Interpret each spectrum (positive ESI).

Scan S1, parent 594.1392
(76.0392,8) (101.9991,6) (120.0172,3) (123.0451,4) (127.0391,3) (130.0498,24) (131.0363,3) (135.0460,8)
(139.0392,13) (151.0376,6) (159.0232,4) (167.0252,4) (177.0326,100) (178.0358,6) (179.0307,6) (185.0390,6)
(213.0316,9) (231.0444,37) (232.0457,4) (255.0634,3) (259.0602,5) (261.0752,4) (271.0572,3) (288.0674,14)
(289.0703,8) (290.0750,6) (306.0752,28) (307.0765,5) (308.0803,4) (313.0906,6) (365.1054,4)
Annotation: Small ions: 139.0392 C7H7O3+, 130.0498 C5H8NO3+, 76.0392 C2H6NO2+. No confident formula. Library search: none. Eluted at 0.7 min.

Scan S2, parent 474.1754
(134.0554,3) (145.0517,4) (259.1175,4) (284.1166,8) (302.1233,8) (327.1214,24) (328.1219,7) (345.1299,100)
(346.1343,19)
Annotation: [M+H]+ of C20H23N7O7, probably Folinic acid, Nc1nc(=O)c2c([nH]1)NCC(CNc1ccc(C(=O)NC(CCC(=O)O)C(=O)O)cc1)N2C=O. Class: Carboxylic acids and derivatives. Eluted at 1.1 min.
Peak formulas, by exact mass: 345.1299 = C15H17N6O4+; 302.1233 = C13H20NO7+
Ranked candidates for C20H23N7O7 [M+H]+: Folinic acid, Nc1nc(=O)c2c([nH]1)NCC(CNc1ccc(C(=O)NC(CCC(=O)O)C(=O)O)cc1)N2C=O 74%; CN1C(=O)c2nc(N)nc(=O)n2CC1CNc1ccc(C(=O)NC(CCC(=O)O)C(=O)O)cc1 5%; 10-Formyltetrahydrofolate, Nc1nc2c(c(=O)[nH]1)NC(CN(C=O)c1ccc(C(=O)NC(CCC(=O)O)C(=O)O)cc1)CN2 3%; none of these 18%

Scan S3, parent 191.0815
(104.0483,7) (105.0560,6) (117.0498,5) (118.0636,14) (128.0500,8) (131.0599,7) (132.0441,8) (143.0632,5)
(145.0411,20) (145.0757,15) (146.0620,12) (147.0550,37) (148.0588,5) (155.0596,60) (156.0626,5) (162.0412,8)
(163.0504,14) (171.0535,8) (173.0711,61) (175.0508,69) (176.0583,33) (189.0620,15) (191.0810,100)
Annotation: Likely formula C10H10N2O2 ([M+H]+, ion C10H11N2O2+). Eluted at 1.7 min.
Peak formulas, by exact mass: 191.0810 = C10H11N2O2+ (precursor); 176.0583 = C9H8N2O2+•; 175.0508 = C9H7N2O2+ (loss of CH4); 173.0711 = C10H9N2O+ (loss of H2O); 163.0504 = C8H7N2O2+ (loss of C2H4); 155.0596 = C10H7N2+ (loss of 2 H2O); 147.0550 = C8H7N2O+ (loss of C2H4O); 145.0757 = C9H9N2+ (loss of CH2O2); 132.0441 = C8H6NO+ (loss of C2H5NO); 131.0599 = C8H7N2+ (loss of C2H4O2); 128.0500 = C9H6N+ (loss of CH5NO2)

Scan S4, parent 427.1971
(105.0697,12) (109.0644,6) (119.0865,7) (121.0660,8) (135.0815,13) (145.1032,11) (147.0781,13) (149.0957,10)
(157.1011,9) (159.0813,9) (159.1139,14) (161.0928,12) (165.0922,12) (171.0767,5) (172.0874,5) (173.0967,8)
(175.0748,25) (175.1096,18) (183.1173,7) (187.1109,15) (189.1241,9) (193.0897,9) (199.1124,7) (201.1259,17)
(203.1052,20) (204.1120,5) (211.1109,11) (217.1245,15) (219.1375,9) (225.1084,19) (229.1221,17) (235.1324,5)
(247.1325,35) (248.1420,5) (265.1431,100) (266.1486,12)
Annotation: Neutral losses: C6H10O5 to 265.1431, C6H12O6 to 247.1325. Small ions: 171.0767 C7H11N2O3+, 157.1011 C12H13+, 105.0697 C8H9+. No confident formula. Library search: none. Eluted at 1.8 min.

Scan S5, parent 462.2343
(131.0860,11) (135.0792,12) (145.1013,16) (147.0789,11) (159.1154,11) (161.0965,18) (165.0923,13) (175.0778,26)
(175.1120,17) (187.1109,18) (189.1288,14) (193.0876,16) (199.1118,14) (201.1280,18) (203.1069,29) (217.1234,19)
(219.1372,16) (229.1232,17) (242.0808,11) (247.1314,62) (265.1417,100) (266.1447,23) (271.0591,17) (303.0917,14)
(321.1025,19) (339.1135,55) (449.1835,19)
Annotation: Small ions: 145.1013 C11H13+, 131.0860 C10H11+. No confident formula. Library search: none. Eluted at 1.9 min.

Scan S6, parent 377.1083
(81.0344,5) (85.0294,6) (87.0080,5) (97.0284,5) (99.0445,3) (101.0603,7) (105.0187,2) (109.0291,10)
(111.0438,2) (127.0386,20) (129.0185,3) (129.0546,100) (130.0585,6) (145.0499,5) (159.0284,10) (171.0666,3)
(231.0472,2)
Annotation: [M+H]+ of C15H20O11; a weak lead is Furaneol 4-(6-malonylglucoside), CC1=C(OC2OC(COC(=O)CC(=O)O)C(O)C(O)C2O)C(=O)C(C)O1 or something close to it. Eluted at 2.6 min.
Peak formulas, by exact mass: 159.0284 = C6H7O5+; 145.0499 = C6H9O4+; 129.0546 = C6H9O3+; 127.0386 = C6H7O3+; 109.0291 = C6H5O2+; 101.0603 = C5H9O2+; 97.0284 = C5H5O2+; 87.0080 = C3H3O3+; 81.0344 = C5H5O+
Ranked candidates for C15H20O11 [M+H]+: Furaneol 4-(6-malonylglucoside), CC1=C(OC2OC(COC(=O)CC(=O)O)C(O)C(O)C2O)C(=O)C(C)O1 54%; CC1=C(OC2OC(COC(=O)CC(=O)O)C(O)C(O)C2O)OC(C)C1=O 5%; none of these 41%

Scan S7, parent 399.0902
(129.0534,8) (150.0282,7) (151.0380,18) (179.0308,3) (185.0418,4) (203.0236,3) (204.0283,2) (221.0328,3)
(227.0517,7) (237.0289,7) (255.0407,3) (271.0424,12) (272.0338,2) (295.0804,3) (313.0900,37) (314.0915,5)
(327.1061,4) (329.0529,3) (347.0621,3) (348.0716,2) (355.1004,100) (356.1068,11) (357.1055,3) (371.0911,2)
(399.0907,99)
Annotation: [M+Na]+ of C15H20O11; a weak lead is Furaneol 4-(6-malonylglucoside), CC1=C(OC2OC(COC(=O)CC(=O)O)C(O)C(O)C2O)C(=O)C(C)O1 or something close to it. Eluted at 2.6 min.
Peak formulas, by exact mass: 399.0907 = C15H20NaO11+ (precursor); 355.1004 = C14H20NaO9+ (loss of CO2); 313.0900 = C12H18NaO8+ (loss of C3H2O3); 271.0424 = C9H12NaO8+; 227.0517 = C8H12NaO6+; 151.0380 = C8H7O3+
Ranked candidates for C15H20O11 [M+Na]+: Furaneol 4-(6-malonylglucoside), CC1=C(OC2OC(COC(=O)CC(=O)O)C(O)C(O)C2O)C(=O)C(C)O1 56%; CC1=C(OC2OC(COC(=O)CC(=O)O)C(O)C(O)C2O)OC(C)C1=O 9%; none of these 35%

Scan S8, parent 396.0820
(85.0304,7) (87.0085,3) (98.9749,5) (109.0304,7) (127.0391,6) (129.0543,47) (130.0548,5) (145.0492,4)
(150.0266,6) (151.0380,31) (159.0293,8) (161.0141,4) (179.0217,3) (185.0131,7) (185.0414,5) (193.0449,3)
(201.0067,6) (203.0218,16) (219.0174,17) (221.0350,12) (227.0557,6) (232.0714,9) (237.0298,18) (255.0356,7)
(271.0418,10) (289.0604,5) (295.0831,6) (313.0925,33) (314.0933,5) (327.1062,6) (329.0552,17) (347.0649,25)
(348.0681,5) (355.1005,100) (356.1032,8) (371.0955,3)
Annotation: Small ions: 129.0543 C6H9O3+, 127.0391 C6H7O3+. No confident formula. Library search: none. Eluted at 2.6 min.

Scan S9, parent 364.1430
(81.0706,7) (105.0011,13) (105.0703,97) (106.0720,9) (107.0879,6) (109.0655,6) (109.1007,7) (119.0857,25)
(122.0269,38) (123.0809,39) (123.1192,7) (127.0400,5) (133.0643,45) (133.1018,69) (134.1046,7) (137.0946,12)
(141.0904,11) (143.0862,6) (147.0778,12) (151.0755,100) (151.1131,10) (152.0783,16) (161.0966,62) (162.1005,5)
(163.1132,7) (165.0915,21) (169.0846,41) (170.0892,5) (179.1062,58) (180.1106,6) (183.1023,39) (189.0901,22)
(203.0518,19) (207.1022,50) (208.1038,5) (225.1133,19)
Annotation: Small ions: 165.0915 C10H13O2+, 133.1018 C10H13+, 123.0809 C8H11O+, 119.0857 C9H11+, 109.1007 C8H13+, 105.0703 C8H9+. No confident formula. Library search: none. Eluted at 2.8 min.

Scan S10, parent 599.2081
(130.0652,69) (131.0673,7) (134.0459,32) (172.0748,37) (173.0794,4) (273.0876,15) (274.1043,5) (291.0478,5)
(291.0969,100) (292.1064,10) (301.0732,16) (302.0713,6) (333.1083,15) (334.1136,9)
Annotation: Small ions: 134.0459 C5H4N5+, 130.0652 C9H8N+. Often a marker: 130.0652 (indole methylene); isomers are possible. No confident formula. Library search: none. Eluted at 3.0 min.

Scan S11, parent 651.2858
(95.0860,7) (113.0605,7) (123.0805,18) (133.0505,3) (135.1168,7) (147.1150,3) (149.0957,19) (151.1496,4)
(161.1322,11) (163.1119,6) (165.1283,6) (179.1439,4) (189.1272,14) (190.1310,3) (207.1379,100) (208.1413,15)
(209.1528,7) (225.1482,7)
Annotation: Tentative composition C29H47O16+. Eluted at 3.1 min.
Peak formulas, by exact mass: 225.1482 = C13H21O3+; 209.1528 = C13H21O2+; 207.1379 = C13H19O2+; 189.1272 = C13H17O+; 179.1439 = C12H19O+; 165.1283 = C11H17O+; 163.1119 = C11H15O+; 161.1322 = C12H17+; 149.0957 = C10H13O+; 135.1168 = C10H15+; 123.0805 = C8H11O+; 113.0605 = C6H9O2+; 95.0860 = C7H11+

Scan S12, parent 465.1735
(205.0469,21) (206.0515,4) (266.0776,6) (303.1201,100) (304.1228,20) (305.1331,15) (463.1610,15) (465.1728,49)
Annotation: Likely formula C21H30O10 ([M+Na]+, ion C21H30NaO10+). Eluted at 3.1 min.
Peak formulas, by exact mass: 465.1728 = C21H30NaO10+ (precursor); 303.1201 = C15H20NaO5+; 205.0469 = C9H10NaO4+

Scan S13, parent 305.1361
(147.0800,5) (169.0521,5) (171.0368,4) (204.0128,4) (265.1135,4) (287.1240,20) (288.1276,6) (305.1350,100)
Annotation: Ion formula C15H22NaO5+; adduct and structure open. Eluted at 3.1 min.

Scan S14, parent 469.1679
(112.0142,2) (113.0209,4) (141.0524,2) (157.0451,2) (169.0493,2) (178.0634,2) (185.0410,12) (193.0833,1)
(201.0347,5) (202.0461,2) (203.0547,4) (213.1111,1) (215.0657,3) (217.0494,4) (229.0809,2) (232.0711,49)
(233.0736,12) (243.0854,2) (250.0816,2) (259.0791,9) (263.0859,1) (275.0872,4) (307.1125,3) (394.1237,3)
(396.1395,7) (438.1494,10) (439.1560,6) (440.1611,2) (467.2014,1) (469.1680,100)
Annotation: [M+Na]+ of C20H30O11; a weak lead is COc1cc(C=CCO)cc(OC)c1OC(CO)COC1OC(CO)C(O)C(O)C1O or something close to it. Class: Organooxygen compounds. Eluted at 3.3 min.
Peak formulas, by exact mass: 469.1680 = C20H30NaO11+ (precursor); 439.1560 = C19H28NaO10+ (loss of CH2O); 438.1494 = C19H27NaO10+•; 396.1395 = C17H25NaO9+•; 259.0791 = C9H16NaO7+; 243.0854 = C11H15O6+; 232.0711 = C11H13NaO4+•; 217.0494 = C12H9O4+; 203.0547 = C8H11O6+; 185.0410 = C6H10NaO5+; 141.0524 = C5H10NaO3+; 113.0209 = C3H6NaO3+
Ranked candidates for C20H30O11 [M+Na]+: COc1cc(C=CCO)cc(OC)c1OC(CO)COC1OC(CO)C(O)C(O)C1O 63%; none of these 37%

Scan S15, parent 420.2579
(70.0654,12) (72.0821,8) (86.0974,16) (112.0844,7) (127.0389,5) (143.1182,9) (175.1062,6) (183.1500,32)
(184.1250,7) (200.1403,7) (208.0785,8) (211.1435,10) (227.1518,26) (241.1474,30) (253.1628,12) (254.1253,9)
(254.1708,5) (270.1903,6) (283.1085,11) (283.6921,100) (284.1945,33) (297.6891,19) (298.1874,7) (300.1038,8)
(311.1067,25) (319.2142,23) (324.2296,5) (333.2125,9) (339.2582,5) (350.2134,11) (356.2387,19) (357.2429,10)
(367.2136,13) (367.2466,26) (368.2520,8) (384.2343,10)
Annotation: Small ions: 143.1182 C7H15N2O+, 127.0389 C6H7O3+, 70.0654 C4H8N+. No confident formula. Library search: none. Eluted at 3.3 min.

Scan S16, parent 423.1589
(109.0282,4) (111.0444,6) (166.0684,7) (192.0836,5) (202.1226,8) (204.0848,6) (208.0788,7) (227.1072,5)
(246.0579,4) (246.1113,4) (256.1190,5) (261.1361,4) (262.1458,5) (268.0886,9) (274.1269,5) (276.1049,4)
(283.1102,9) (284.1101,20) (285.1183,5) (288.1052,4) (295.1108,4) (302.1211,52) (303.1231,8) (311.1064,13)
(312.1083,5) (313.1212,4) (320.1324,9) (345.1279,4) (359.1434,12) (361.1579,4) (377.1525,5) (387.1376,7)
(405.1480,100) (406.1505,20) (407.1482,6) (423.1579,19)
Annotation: Likely formula C20H26N2O6S ([M+H]+, ion C20H27N2O6S+). Eluted at 3.4 min.
Peak formulas, by exact mass: 423.1579 = C20H27N2O6S+ (precursor); 405.1480 = C20H25N2O5S+ (loss of H2O); 387.1376 = C20H23N2O4S+ (loss of 2 H2O); 377.1525 = C19H25N2O4S+ (loss of CH2O2); 359.1434 = C19H23N2O3S+ (loss of CH2O2 + H2O); 320.1324 = C17H22NO3S+; 313.1212 = C14H21N2O4S+; 311.1064 = C14H19N2O4S+; 302.1211 = C17H20NO2S+; 288.1052 = C16H18NO2S+; 284.1101 = C17H18NOS+; 283.1102 = C13H19N2O3S+; 276.1049 = C15H18NO2S+; 274.1269 = C16H20NOS+; 246.0579 = C13H12NO2S+; 227.1072 = C15H15O2+; 208.0788 = C11H14NOS+; 204.0848 = C12H14NS+; 202.1226 = C13H16NO+; 192.0836 = C11H14NS+; 166.0684 = C9H12NS+; 111.0444 = C6H7O2+; 109.0282 = C6H5O2+

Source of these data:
Source given for the study: food metagenome
Acquired on: maXis
Study design: A diverse collection of food and beverage samples (fruit, vegetables, meat, fish, dairy, tea, coffee) was profiled by LC-MS for the Global FoodOmics project. The data support a Qemistree molecular-family analysis of food chemistry rather than a controlled comparison.
Material: Mango_raw
Project: Qemistree Food data set with inputs
